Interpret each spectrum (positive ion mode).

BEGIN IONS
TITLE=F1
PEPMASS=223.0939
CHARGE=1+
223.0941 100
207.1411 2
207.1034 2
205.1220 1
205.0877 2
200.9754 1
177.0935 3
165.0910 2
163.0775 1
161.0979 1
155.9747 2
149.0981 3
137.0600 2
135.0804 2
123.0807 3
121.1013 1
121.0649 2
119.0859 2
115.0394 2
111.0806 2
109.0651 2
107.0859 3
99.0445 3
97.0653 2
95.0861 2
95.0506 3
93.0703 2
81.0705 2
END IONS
Ion C10H16NaO4+, likely [M+Na]+ of C10H16O4; structure open. Observed at 1.6 min.

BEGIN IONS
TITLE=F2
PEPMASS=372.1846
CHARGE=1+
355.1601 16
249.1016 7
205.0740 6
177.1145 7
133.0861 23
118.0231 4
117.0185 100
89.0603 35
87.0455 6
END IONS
Ion C14H30NO10+, likely [M+NH4]+ of C14H26O10; structure open. Observed at 1.4 min.
Peaks:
89.0603 C4H9O2+
117.0185 C4H5O4+
355.1601 C14H27O10+ loss of NH3
Possible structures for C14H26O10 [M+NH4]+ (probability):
O=C(O)C(=O)OCCOCCOCCOCCOCCOCCO (in silico), p=22%
something else, p=78%

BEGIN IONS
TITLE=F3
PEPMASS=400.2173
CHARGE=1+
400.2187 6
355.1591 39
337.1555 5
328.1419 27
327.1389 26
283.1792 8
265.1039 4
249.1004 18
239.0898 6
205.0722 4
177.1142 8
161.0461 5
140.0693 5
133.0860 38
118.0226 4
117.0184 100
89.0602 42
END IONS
Ion C16H34NO10+, likely [M+NH4]+ of C16H30O10; structure open. Observed at 1.4 min.
Peaks:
89.0602 C4H9O2+
117.0184 C4H5O4+
355.1591 C14H27O10+ loss of C2H7N
400.2187 precursor
Possible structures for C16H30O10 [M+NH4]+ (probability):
CCOCCOCCOCCOC(=O)C(=O)OCCOCCOCCO (in silico), p=9%
CCOC(=O)C(=O)OCCOCCOCCOCCOCCOCCO (in silico), p=4%
CCOCCOCCOCCOCCOCCOCCOC(=O)C(=O)O (in silico), p=4%
something else, p=83%

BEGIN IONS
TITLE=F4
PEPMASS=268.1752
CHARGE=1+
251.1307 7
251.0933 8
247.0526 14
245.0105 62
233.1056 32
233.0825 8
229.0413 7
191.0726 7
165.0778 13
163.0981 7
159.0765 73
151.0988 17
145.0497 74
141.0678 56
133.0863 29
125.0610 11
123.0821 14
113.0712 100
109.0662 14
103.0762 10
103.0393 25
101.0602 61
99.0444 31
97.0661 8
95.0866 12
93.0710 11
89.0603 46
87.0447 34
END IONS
Ion C11H26NO6+, likely [M+NH4]+ of C11H22O6; structure open. Observed at 1.5 min.

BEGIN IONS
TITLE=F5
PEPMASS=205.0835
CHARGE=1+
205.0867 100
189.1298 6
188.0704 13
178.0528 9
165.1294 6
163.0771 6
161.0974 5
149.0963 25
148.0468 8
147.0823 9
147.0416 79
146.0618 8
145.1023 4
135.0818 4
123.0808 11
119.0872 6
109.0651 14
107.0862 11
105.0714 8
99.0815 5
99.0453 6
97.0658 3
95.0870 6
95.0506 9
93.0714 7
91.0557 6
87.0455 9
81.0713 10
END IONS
Low-mass fragments fit 109.0651 C7H9O+, 107.0862 C8H11+. Observed at 1.4 min.

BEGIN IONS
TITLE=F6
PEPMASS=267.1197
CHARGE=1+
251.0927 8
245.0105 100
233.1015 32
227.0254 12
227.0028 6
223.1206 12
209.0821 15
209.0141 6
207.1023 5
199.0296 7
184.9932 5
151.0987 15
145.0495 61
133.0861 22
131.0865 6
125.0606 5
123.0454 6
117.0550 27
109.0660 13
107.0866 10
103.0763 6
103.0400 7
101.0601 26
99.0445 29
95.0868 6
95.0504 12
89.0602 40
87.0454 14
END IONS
Low-mass fragments fit 131.0865 C10H11+, 125.0606 C7H9O2+, 117.0550 C5H9O3+, 107.0866 C8H11+, 103.0763 C5H11O2+, 101.0601 C5H9O2+, 99.0445 C5H7O2+, 89.0602 C4H9O2+. Possible markers: 89.0602 (polyethylene glycol unit). Observed at 1.4 min.

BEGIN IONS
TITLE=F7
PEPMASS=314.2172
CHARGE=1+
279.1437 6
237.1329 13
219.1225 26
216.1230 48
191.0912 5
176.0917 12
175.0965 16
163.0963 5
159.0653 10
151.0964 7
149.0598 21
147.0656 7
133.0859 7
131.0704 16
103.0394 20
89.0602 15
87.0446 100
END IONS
Best ion formula, uncertain: C13H32NO7+. This spectrum alone may not be enough to confirm it. Observed at 1.4 min.
Peaks:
87.0446 C4H7O2+
89.0602 C4H9O2+
103.0394 C4H7O3+
131.0704 C6H11O3+ loss of C7H21NO4
147.0656 C6H11O4+ loss of C7H21NO3
149.0598 C9H9O2+ loss of C4H23NO5
151.0964 C6H15O4+ loss of C7H17NO3
159.0653 C7H11O4+ loss of C6H21NO3
163.0963 C7H15O4+ loss of C6H17NO3
216.1230 C10H18NO4+ loss of C3H14O3
219.1225 C10H19O5+ loss of C3H13NO2
237.1329 C10H21O6+ loss of C3H11NO

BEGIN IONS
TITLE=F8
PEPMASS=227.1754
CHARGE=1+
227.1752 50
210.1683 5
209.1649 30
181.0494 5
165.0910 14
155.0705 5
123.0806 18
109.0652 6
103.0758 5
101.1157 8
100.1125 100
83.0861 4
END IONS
Ion C12H23N2O2+, likely [M+H]+ of C12H22N2O2; structure open. Observed at 1.4 min.
Peaks:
83.0861 C6H11+ loss of C6H12N2O2
100.1125 C6H14N+ loss of C6H9NO2
103.0758 C5H11O2+ loss of C7H12N2
109.0652 C7H9O+ loss of C5H14N2O
209.1649 C12H21N2O+ loss of H2O
227.1752 precursor
Possible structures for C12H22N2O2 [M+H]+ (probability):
1,8-diazacyclotetradecane-2,7-dione, O=C1CCCCC(=O)NCCCCCCN1, p=36%
something else, p=64%

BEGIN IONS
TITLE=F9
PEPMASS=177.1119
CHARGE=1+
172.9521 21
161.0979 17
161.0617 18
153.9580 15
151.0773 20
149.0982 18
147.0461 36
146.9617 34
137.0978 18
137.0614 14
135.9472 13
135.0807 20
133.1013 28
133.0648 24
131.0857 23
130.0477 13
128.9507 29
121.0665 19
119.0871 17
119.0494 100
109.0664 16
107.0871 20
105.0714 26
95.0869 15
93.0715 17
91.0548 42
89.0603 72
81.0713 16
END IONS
Best ion formula, uncertain: C8H17O4+. Some main peaks are unassigned, so the spectrum may be mixed. Observed at 1.6 min.

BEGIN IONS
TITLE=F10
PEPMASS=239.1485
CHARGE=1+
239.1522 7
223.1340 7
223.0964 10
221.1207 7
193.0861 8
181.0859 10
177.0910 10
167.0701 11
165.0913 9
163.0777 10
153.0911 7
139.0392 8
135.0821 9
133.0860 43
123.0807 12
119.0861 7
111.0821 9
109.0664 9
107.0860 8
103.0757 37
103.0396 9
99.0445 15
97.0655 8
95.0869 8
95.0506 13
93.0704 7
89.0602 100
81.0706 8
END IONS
Tentatively pentaethylene glycol, OCCOCCOCCOCCOCCO or a related isomer (C10H22O6, [M+H]+). Observed at 1.5 min.
Peaks:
81.0706 C6H9+ loss of C4H14O6
89.0602 C4H9O2+ loss of C6H14O4
93.0704 C7H9+ loss of C3H14O6
97.0655 C6H9O+ loss of C4H14O5
99.0445 C5H7O2+ loss of C5H16O4
103.0396 C4H7O3+ loss of C6H16O3
103.0757 C5H11O2+ loss of C5H12O4
107.0860 C8H11+ loss of C2H12O6
119.0861 C9H11+ loss of CH12O6
153.0911 C9H13O2+ loss of CH10O4
239.1522 precursor
Possible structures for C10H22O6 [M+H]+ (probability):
pentaethylene glycol, OCCOCCOCCOCCOCCO, p=43%
something else, p=57%

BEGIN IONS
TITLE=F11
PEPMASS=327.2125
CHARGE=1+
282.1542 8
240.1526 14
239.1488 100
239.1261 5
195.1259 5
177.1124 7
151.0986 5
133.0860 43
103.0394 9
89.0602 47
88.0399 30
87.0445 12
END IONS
Ion C13H31N2O7+, likely [M+NH4]+ of C13H27NO7; structure open. Observed at 1.4 min.
Peaks:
87.0445 C4H7O2+
88.0399 C3H6NO2+
89.0602 C4H9O2+
103.0394 C4H7O3+
177.1124 C8H17O4+ loss of C5H14N2O3
239.1488 C10H23O6+ loss of C3H8N2O
282.1542 C11H24NO7+ loss of C2H7N

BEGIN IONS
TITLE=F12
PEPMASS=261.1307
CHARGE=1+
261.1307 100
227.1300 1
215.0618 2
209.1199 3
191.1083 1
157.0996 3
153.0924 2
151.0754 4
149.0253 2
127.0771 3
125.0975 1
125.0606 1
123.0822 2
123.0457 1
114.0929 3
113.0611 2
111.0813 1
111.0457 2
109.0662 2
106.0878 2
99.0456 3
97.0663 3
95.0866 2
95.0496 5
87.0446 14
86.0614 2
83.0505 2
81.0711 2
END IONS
Best ion formula, uncertain: C10H22NaO6+. This ion alone may not settle the call. Observed at 1.5 min.

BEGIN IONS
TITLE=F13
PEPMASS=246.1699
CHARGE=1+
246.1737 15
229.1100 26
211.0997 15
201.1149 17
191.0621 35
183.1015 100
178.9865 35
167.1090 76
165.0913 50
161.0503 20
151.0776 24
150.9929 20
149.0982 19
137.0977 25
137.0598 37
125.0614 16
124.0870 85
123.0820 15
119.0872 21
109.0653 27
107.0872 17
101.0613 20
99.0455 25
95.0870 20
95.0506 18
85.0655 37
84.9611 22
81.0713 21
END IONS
Composition C12H24NO4+; not identified further. A better scan would help confirm this. Observed at 1.5 min.

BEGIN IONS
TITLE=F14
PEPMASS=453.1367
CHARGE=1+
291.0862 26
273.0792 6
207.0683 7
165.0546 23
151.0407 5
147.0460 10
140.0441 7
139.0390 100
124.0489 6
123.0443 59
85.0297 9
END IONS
Tentatively Catechin 7-O-glucopyranoside, OCC1OC(Oc2cc(O)c3c(c2)OC(c2ccc(O)c(O)c2)C(O)C3)C(O)C(O)C1O or a related isomer (C21H24O11, [M+H]+). Observed at 1.5 min.
Peaks:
123.0443 C7H7O2+
139.0390 C7H7O3+
165.0546 C9H9O3+
291.0862 C15H15O6+ loss of C6H10O5
Possible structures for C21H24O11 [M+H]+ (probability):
Catechin 7-O-glucopyranoside, OCC1OC(Oc2cc(O)c3c(c2)OC(c2ccc(O)c(O)c2)C(O)C3)C(O)C(O)C1O, p=50%
Catechin-5-O-glucoside, OCC1OC(Oc2cc(O)cc3c2CC(O)C(c2ccc(O)c(O)c2)O3)C(O)C(O)C1O, p=17%
Catechin 4'-O-glucopyranoside, OCC1OC(Oc2ccc(C3Oc4cc(O)cc(O)c4CC3O)cc2O)C(O)C(O)C1O, p=7%
Catechin 3'-glucoside, OCC1OC(Oc2cc(C3Oc4cc(O)cc(O)c4CC3O)ccc2O)C(O)C(O)C1O, p=5%
something else, p=21%

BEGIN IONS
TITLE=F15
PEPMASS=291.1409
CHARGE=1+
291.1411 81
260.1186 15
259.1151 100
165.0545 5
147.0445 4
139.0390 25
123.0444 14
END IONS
Best ion formula, uncertain: C11H24NaO7+. This ion alone may not settle the call. Observed at 1.4 min.
Peaks:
123.0444 C7H7O2+ loss of C4H17NaO5
139.0390 C7H7O3+ loss of C4H17NaO4
259.1151 C10H20NaO6+ loss of CH4O
291.1411 precursor

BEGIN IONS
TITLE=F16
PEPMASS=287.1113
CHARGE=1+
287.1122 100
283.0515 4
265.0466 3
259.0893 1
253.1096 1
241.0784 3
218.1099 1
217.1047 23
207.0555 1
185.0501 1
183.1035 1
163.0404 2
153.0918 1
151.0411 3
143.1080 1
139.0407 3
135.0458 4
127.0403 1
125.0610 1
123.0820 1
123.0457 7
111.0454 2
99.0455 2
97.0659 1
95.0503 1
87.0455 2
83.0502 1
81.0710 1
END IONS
Best ion formula, uncertain: C13H19O7+. A better scan would help confirm this. Observed at 1.5 min.

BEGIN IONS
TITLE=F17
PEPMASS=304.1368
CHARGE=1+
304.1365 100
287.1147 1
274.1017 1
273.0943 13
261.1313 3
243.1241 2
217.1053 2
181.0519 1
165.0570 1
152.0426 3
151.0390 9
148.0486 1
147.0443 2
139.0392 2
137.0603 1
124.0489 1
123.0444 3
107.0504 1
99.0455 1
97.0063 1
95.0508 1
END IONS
Losses from the precursor: CH5N to 273.0943, HNCO to 261.1313. Low-mass fragments fit 123.0444 C7H7O2+. Observed at 1.4 min.

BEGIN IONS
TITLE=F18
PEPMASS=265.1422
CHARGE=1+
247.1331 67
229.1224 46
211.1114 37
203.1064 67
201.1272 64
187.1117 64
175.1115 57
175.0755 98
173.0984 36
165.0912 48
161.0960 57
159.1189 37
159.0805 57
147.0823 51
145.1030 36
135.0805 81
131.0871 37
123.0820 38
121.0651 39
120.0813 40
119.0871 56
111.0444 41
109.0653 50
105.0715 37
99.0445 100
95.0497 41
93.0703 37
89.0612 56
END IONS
Losses from the precursor: H2O to 247.1331, 2 H2O to 229.1224, 3 H2O to 211.1114, CH2O2 + H2O to 201.1272. Ranked ion formulas (unconfirmed): C15H21O4+ (81% of fragment height). Assuming C15H21O4+: main product ions: 247.1331 C15H19O3+, 229.1224 C15H17O2+, 211.1114 C15H15O+, 203.1064 C13H15O2+, 201.1272 C14H17O+, 187.1117 C13H15O+, 175.1115 C12H15O+, 175.0755 C11H11O2+, 165.0912 C10H13O2+, 161.0960 C11H13O+, 159.0805 C11H11O+, 121.0651 C8H9O+, 111.0444 C6H7O2+, 109.0653 C7H9O+, 99.0445 C5H7O2+, 95.0497 C6H7O+, 93.0703 C7H9+. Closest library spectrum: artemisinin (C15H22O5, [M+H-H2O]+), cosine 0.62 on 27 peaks; too weak to name it. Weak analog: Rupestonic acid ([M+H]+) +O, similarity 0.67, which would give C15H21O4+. Observed at 1.5 min.

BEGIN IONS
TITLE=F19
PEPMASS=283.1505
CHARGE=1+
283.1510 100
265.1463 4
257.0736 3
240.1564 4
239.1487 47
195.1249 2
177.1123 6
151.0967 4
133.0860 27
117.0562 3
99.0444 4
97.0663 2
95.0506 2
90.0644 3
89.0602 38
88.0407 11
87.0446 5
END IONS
Best ion formula, uncertain: C13H24NaO5+. A better scan would help confirm this. Observed at 1.4 min.
Peaks:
87.0446 C4H7O2+ loss of C9H17NaO3
89.0602 C4H9O2+ loss of C9H15NaO3
99.0444 C5H7O2+ loss of C8H17NaO3
151.0967 C6H15O4+ loss of C7H9NaO
177.1123 C8H17O4+ loss of C5H7NaO
283.1510 precursor

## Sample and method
Source given for the study: environmental samples
Instrument: Q Exactive
Study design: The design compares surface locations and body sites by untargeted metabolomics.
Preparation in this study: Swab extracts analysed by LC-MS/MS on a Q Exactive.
Run details: material: car surface swab; area: back
Title: MS Human habitat Group 3
Keywords: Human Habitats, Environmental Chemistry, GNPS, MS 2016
